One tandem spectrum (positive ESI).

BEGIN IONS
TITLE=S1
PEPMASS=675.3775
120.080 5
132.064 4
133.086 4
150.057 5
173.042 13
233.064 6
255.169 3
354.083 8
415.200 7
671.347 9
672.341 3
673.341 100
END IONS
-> Best ion formula, uncertain: C30H59O16+. This scan alone may not settle the call. Much of the strong signal is not assigned to this ion. Eluted at 5.2 min.

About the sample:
Organism or sample type: Photorhabdus or Xenorhabdus
Mass spectrometer: impact
Preparation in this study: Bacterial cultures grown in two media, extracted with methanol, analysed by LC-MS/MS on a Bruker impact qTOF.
Method: Bruker impact qTOF LC-MS/MS
Extract: methanol
Material: bacterial culture extract
Dataset: PhotoXeno Thai screen
Repository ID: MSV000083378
